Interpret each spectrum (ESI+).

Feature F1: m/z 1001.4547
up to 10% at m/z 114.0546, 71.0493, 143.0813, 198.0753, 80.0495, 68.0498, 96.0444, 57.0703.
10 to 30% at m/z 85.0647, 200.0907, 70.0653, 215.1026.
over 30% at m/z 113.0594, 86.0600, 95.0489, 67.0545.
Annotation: Low-mass fragments fit 143.0813 C6H11N2O2+, 114.0546 C5H8NO2+, 113.0594 C6H9O2+, 96.0444 C5H6NO+, 95.0489 C6H7O+, 86.0600 C4H8NO+, 85.0647 C5H9O+, 80.0495 C5H6N+, 71.0493 C4H7O+, 70.0653 C4H8N+, 68.0498 C4H6N+, 67.0545 C5H7+, 57.0703 C4H9+. Formula: undetermined. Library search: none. RT 3.3 min.

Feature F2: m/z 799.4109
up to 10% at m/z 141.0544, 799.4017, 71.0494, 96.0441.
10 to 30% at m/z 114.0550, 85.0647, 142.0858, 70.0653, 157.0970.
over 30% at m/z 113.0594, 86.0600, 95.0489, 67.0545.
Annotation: Low-mass fragments fit 157.0970 C7H13N2O2+, 142.0858 C7H12NO2+, 141.0544 C7H9O3+, 114.0550 C5H8NO2+, 113.0594 C6H9O2+, 95.0489 C6H7O+, 86.0600 C4H8NO+, 85.0647 C5H9O+, 71.0494 C4H7O+, 70.0653 C4H8N+, 67.0545 C5H7+. Formula: undetermined. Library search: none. RT 3.4 min.

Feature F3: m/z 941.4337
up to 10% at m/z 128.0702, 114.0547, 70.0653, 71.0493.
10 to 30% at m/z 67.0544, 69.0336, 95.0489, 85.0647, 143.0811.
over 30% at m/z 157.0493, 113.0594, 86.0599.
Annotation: Low-mass fragments fit 157.0493 C7H9O4+, 143.0811 C6H11N2O2+, 128.0702 C6H10NO2+, 113.0594 C6H9O2+, 95.0489 C6H7O+, 86.0599 C4H8NO+, 85.0647 C5H9O+, 69.0336 C4H5O+, 67.0544 C5H7+. Formula: undetermined. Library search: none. RT 3.4 min.

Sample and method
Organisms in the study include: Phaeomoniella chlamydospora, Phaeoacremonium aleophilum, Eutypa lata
MS platform: Q Exactive
Material: fungal culture extract
Data set: Fungal Siderophores
Tags: Wine, Fungus, Siderophore
MassIVE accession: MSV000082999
